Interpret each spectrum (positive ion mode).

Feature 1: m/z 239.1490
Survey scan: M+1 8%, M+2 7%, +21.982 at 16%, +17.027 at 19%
strong (>30%): 89.0597 [C4H9O2+]
medium (5-30%): 73.0288 [C3H5O2+] 86.0964 107.0705 [C4H11O3+] 120.0804 130.0649 133.0858 151.0967 [C6H15O4+ loss of C4H8O2] 195.1222 [C8H19O5+ loss of C2H4O]
weak (<5%): 95.0855 [C7H11+] 138.9358 177.1120 [C8H17O4+ loss of C2H6O2]
-> Likely pentaethylene glycol, OCCOCCOCCOCCOCCO (C10H22O6, [M+H]+). (p = 0.86). tR 4.7 min. CE 30.
Possible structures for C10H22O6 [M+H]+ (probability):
pentaethylene glycol, OCCOCCOCCOCCOCCO: 0.86
not listed: 0.14

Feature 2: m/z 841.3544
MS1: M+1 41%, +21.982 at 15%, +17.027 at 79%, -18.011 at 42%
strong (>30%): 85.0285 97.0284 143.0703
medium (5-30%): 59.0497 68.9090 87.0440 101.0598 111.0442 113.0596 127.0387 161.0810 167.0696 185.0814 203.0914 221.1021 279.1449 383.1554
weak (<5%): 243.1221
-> By mass alone: 143.0703 C7H11O3+, 113.0596 C6H9O2+, 111.0442 C6H7O2+, 101.0598 C5H9O2+, 97.0284 C5H5O2+, 87.0440 C4H7O2+, 85.0285 C4H5O2+, 59.0497 C3H7O+. No confident formula. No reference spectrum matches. tR 4.3 min. CE 30.

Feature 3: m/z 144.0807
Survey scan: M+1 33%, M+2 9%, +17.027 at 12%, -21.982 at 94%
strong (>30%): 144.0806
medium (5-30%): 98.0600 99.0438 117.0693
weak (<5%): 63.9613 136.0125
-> Precursor loses HCN to 117.0693. By mass alone: 117.0693 C9H9+. No confident formula. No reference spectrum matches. tR 4.5 min. CE 30.

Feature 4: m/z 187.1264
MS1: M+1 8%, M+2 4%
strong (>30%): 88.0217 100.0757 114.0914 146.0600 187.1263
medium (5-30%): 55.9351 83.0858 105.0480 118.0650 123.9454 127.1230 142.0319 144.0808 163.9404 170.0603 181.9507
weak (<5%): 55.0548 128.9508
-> Composition C9H19N2S+; not identified further. A better scan would help confirm this. Much of the strong signal is not assigned to this ion. tR 4.7 min. CE 30.

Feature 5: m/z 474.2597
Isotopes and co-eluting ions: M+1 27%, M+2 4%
strong (>30%): 222.1127 [C12H16NO3+] 474.2599 [C25H36N3O6+ (precursor)]
medium (5-30%): 72.0813 [C4H10N+] 123.0440 [C7H7O2+] 165.0547 [C9H9O3+] 236.1278 [C13H18NO3+]
weak (<5%): 58.0658 84.0811 100.0757 [C5H10NO+] 112.1120 136.0754 164.0702 221.1283 223.1162 293.1878 310.2121 456.2504 457.2343
-> Likely Di-dihydrocaffeoyl spermidine, O=C(CCc1ccc(O)c(O)c1)NCCCCNCCCNC(=O)CCc1ccc(O)c(O)c1 (C25H35N3O6, [M+H]+). Class: Phenols. (p = 0.82). tR 4.6 min. CE 30.
Possible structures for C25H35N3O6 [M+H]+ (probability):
Di-dihydrocaffeoyl spermidine, O=C(CCc1ccc(O)c(O)c1)NCCCCNCCCNC(=O)CCc1ccc(O)c(O)c1: 0.82
NCCCCN(CCCNC(=O)CCc1ccc(O)c(O)c1)C(=O)CCc1ccc(O)c(O)c1: 0.06
NCCCNCCCCN(C(=O)CCc1ccc(O)c(O)c1)C(=O)CCc1ccc(O)c(O)c1: 0.03
NCCCN(CCCCNC(=O)CCc1ccc(O)c(O)c1)C(=O)CCc1ccc(O)c(O)c1: 0.03
not listed: 0.06

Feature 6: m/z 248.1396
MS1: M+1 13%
strong (>30%): 248.1393 [C13H18N3O2+ (precursor)]
medium (5-30%): 220.1083 [C11H14N3O2+ loss of C2H4]
weak (<5%): 70.0654 [C4H8N+] 84.0807 [C5H10N+] 89.0612 89.0676 158.0974 161.0968 [C11H13O+ loss of C2H5N3O] 174.1028 [C10H12N3+ loss of C3H6O2] 176.1182 [C10H14N3+ loss of C3H4O2] 202.0539 202.0983 [C11H12N3O+ loss of C2H6O] 219.1124 [C12H15N2O2+ loss of CH3N]
-> Ion C13H18N3O2+, likely [M+H]+ of C13H17N3O2; structure open. A better scan would help confirm this. (p = 0.80). tR 4.8 min. CE 30.

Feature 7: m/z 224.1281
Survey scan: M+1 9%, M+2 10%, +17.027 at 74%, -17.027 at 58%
strong (>30%): 93.0698 [C7H9+] 121.0841 165.0546 [C9H9O3+ loss of C3H9N] 224.1282 [C12H18NO3+ (precursor)]
medium (5-30%): 58.0657 [C3H8N+] 60.0814 [C3H10N+] 79.0545 [C6H7+] 80.0498 [C5H6N+] 86.0965 [C5H12N+] 91.0543 [C7H7+] 120.0807 [C8H10N+] 121.0648 [C8H9O+] 136.1119 [C9H14N+ loss of C3H4O3] 153.1388 155.9743 166.0861 [C9H12NO2+ loss of C3H6O] 167.0896 178.1061
-> Composition C12H18NO3+; not identified further. A better scan would help confirm this. (p = 0.98). tR 4.5 min. CE 30.

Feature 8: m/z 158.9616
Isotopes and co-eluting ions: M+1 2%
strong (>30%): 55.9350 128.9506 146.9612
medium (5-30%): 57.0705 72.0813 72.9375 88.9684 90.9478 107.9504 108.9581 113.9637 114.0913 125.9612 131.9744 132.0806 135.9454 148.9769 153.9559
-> Reads as inorganic or metal-containing ion. (p = 0.80). tR 4.7 min. CE 30.

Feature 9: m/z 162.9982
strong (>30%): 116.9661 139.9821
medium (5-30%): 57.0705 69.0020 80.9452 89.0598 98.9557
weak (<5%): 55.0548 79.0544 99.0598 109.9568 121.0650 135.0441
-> Reads as inorganic or metal-containing ion. (p = 0.80) The spectrum may be mixed. tR 4.9 min. CE 30.

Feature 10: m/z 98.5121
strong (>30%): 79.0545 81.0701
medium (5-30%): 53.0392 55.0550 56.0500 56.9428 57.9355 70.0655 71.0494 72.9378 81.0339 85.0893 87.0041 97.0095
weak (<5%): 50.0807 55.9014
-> No confident formula. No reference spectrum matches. tR 4.6 min. CE 30.

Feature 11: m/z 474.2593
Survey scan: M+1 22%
strong (>30%): 222.1125 [C12H16NO3+] 345.1307 [C17H19N3O5+•] 474.2590 [C25H36N3O6+ (precursor)]
medium (5-30%): 67.9697 67.9739 72.0812 [C4H10N+] 123.0438 [C7H7O2+] 132.0444 [C8H6NO+] 165.0546 [C9H9O3+] 223.1148 236.1281 [C13H18NO3+] 259.1182 [C12H19O6+] 302.1242
weak (<5%): 58.0657 70.0654 100.0752 192.9221 327.1214
-> Likely Di-dihydrocaffeoyl spermidine, O=C(CCc1ccc(O)c(O)c1)NCCCCNCCCNC(=O)CCc1ccc(O)c(O)c1 (C25H35N3O6, [M+H]+). (p = 0.78). tR 4.3 min. CE 30.
Possible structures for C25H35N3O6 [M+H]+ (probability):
Di-dihydrocaffeoyl spermidine, O=C(CCc1ccc(O)c(O)c1)NCCCCNCCCNC(=O)CCc1ccc(O)c(O)c1: 0.78
NCCCCN(CCCNC(=O)CCc1ccc(O)c(O)c1)C(=O)CCc1ccc(O)c(O)c1: 0.06
NCCCNCCCCN(C(=O)CCc1ccc(O)c(O)c1)C(=O)CCc1ccc(O)c(O)c1: 0.03
NCCCN(CCCCNC(=O)CCc1ccc(O)c(O)c1)C(=O)CCc1ccc(O)c(O)c1: 0.03
not listed: 0.10

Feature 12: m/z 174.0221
strong (>30%): 86.0060 [C3H4NS+ loss of C3H4O3] 128.0163 [C5H6NOS+ loss of CH2O2] 132.0113 [C4H6NO2S+ loss of C2H2O] 132.0804 174.0220 [C6H8NO3S+ (precursor)]
medium (5-30%): 70.0082 73.0110 [C3H5S+] 118.0650 120.0806 144.0806 145.0879 148.0761 159.1041
weak (<5%): 77.9417 80.0285 88.0215 [C3H6NS+ loss of C3H2O3] 104.9820
-> Tentative composition C6H8NO3S+. The call may need more than this one scan. (p = 0.84) The spectrum may be mixed. tR 4.9 min. CE 30.
Possible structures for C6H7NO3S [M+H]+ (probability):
CC(=O)C1=NC(C(=O)O)CS1 (in silico): 0.15
7-oxo-4-thia-1-azabicyclo[3.2.0]heptane-2-carboxylic acid, O=C(O)C1CSC2CC(=O)N21: 0.05
not listed: 0.80

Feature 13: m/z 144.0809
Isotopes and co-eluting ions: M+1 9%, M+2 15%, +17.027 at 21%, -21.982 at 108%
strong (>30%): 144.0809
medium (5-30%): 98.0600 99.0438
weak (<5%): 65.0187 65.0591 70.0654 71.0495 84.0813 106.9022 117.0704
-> Tentative composition C10H10N+. A better scan would help confirm this. tR 4.8 min. CE 30.

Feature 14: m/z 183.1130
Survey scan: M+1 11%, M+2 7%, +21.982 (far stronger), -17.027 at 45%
strong (>30%): 72.0812 [C4H10N+] 105.0334 [C7H5O+ loss of C2H10N2O] 122.0963 [C8H12N+ loss of CH3NO2]
medium (5-30%): 70.0657 [C4H8N+] 72.9377 80.0499 [C5H6N+] 113.9637 131.9741 139.1230 [C8H15N2+ loss of CO2] 141.9586 155.9749 159.9696
weak (<5%): 95.0855 114.9484 116.0702 120.0807 [C8H10N+ loss of CH5NO2] 132.9583 177.9570
-> Tentatively 2-amino-5-pyrrol-1-ylpentanoic acid, NC(CCCn1cccc1)C(=O)O (C9H14N2O2, [M+H]+). A better scan would help confirm this. (p = 0.69). tR 4.4 min. CE 30.
Possible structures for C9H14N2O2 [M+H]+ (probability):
2-amino-5-pyrrol-1-ylpentanoic acid, NC(CCCn1cccc1)C(=O)O: 0.69
not listed: 0.31

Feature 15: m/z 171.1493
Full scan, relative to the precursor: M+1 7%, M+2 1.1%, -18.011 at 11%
strong (>30%): 72.0448 [C3H6NO+ loss of C6H13N] 89.0709 [C3H9N2O+ loss of C6H10] 171.1492 [C9H19N2O+ (precursor)]
medium (5-30%): 55.0549 [C4H7+] 69.0703 [C5H9+] 83.0857 [C6H11+ loss of C3H8N2O] 148.9765
weak (<5%): 57.0704 59.0497 86.0965 112.9248 113.9913 125.1326 125.9605 126.8782 130.9665 149.0189
-> Ion C9H19N2O+, likely [M+H]+ of C9H18N2O; structure open. (p = 0.89). tR 4.7 min. CE 30.
Possible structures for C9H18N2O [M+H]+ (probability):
3-Cyclohexyl-1,1-dimethylurea, CN(C)C(=O)NC1CCCCC1: 0.28
not listed: 0.72

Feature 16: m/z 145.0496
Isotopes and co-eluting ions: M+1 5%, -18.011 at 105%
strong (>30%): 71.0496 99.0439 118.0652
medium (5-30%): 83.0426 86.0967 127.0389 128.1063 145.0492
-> Precursor loses H2O to 127.0389, CH2O2 to 99.0439, C2H2O3 to 71.0496. By mass alone: 127.0389 C6H7O3+, 99.0439 C5H7O2+, 71.0496 C4H7O+. No confident formula. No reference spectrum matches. tR 4.6 min. CE 30.

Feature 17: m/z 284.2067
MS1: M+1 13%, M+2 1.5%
strong (>30%): 89.0598 [C4H9O2+] 133.0860 239.1492 [C10H23O6+ loss of C2H7N]
medium (5-30%): 70.0659 84.0809 87.0439 [C4H7O2+] 90.0629 103.0389 [C4H7O3+] 103.0749 [C5H11O2+] 120.0654 134.0891 139.0499 177.1111 221.1018 240.1511
weak (<5%): 105.0709 110.0717 151.0969 [C6H15O4+]
-> Tentatively 3,6,9,12,15-Pentaoxaheptadecan-1-ol, CCOCCOCCOCCOCCOCCO (C12H26O6, [M+NH4]+). (p = 0.53). tR 4.6 min. CE 30.
Possible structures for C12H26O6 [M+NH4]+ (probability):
3,6,9,12,15-Pentaoxaheptadecan-1-ol, CCOCCOCCOCCOCCOCCO: 0.53
not listed: 0.47

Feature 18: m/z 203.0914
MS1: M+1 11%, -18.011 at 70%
strong (>30%): 97.0284 [C5H5O2+]
medium (5-30%): 59.0497 [C3H7O+] 60.0451 72.0812 86.0966 87.0442 [C4H7O2+] 99.0440 [C5H7O2+] 117.0543 [C5H9O3+ loss of C4H6O2] 132.1017
weak (<5%): 69.0342 84.0448 85.0289 [C4H5O2+] 109.0287 126.0550 127.0388 158.0813 169.9094
-> Tentative composition C9H15O5+. The call may need more than this one scan. (p = 0.80). tR 4.3 min. CE 30.

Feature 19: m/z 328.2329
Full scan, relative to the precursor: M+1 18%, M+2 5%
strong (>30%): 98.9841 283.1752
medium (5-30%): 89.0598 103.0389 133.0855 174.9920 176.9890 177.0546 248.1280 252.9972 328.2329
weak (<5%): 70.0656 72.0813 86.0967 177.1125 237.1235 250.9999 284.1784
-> Tentative composition C14H34NO7+. The call may need more than this one scan. Much of the strong signal is not assigned to this ion. tR 4.6 min. CE 30.

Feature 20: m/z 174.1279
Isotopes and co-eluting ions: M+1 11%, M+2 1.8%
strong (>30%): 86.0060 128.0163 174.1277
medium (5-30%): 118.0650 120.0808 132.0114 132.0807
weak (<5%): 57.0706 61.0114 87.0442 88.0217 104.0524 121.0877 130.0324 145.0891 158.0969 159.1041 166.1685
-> Composition C12H16N+; not identified further. tR 4.8 min. CE 30.

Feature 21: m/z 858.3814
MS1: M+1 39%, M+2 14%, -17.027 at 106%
strong (>30%): 85.0286 [C4H5O2+] 97.0285 [C5H5O2+] 143.0704 [C7H11O3+]
medium (5-30%): 83.0495 [C5H7O+] 87.0442 [C4H7O2+] 99.0442 [C5H7O2+] 101.0596 [C5H9O2+] 111.0443 [C6H7O2+] 113.0600 [C6H9O2+] 117.0548 [C5H9O3+] 127.0391 [C6H7O3+] 185.0811 [C9H13O4+] 203.0910 [C9H15O5+] 221.1026 [C9H17O6+] 279.1439 [C12H23O7+] 383.1534 [C15H27O11+] 441.1993 [C21H31NO9+•]
weak (<5%): 127.0755 [C7H11O2+]
-> Tentative composition C33H64NO24+. (p = 0.58). tR 4.3 min. CE 30.

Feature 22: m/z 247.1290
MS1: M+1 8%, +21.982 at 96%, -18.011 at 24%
strong (>30%): 86.0965 [C5H12N+] 88.0396 [C3H6NO2+] 132.1018 [C6H14NO2+] 166.0863 [C9H12NO2+ loss of CH7NO3] 201.1233 [C9H17N2O3+ loss of CH2O2] 219.1127
medium (5-30%): 65.0615 69.0707 [C5H9+] 70.0658 [C4H8N+] 72.0812 [C4H10N+] 110.0238 [C5H4NO2+] 116.0701 [C5H10NO2+] 127.9660 158.0606 [C10H8NO+ loss of H11NO4] 187.1084 [C8H15N2O3+ loss of C2H4O2] 201.1033 212.0910 [C10H14NO4+ loss of H2O + NH3] 247.1297 [C10H19N2O5+ (precursor)]
-> Tentatively aspartylleucine, CC(C)CC(NC(=O)C(N)CC(=O)O)C(=O)O or a related isomer (C10H18N2O5, [M+H]+). (p = 0.61). tR 4.3 min. CE 30.
Possible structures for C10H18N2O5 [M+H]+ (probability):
aspartylleucine, CC(C)CC(NC(=O)C(N)CC(=O)O)C(=O)O: 0.61
Asp-Ile, CCC(C)C(NC(=O)C(N)CC(=O)O)C(=O)O: 0.08
not listed: 0.31

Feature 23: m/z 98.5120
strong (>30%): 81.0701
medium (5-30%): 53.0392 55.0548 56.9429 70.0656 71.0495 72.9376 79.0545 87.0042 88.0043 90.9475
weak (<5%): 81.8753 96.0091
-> No confident formula. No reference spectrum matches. tR 4.4 min. CE 30.

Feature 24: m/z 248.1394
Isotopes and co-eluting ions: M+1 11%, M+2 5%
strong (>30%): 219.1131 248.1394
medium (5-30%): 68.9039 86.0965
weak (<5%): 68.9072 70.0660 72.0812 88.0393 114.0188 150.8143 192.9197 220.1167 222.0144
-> Candidate ion formulas, none certain: C13H18N3O2+ (score 0.59, explains 48%). Top candidate: [M+H]+ of C13H17N3O2. If C13H18N3O2+: peaks explained: 219.1131 C12H15N2O2+, 88.0393 C3H6NO2+, 86.0965 C5H12N+, 72.0812 C4H10N+, 70.0660 C4H8N+. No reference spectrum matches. tR 4.3 min. CE 30.

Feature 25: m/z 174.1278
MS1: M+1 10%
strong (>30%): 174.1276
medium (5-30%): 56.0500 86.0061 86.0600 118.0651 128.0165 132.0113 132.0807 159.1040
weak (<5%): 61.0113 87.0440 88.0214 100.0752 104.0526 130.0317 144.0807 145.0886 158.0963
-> Tentatively 2,2,4-Trimethyl-1,2-dihydroquinoline, CC1=CC(C)(C)Nc2ccccc21 (C12H15N, [M+H]+). tR 4.6 min. CE 30.

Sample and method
Instrument: Thermo Scientific Q Exactive Plus
Accession: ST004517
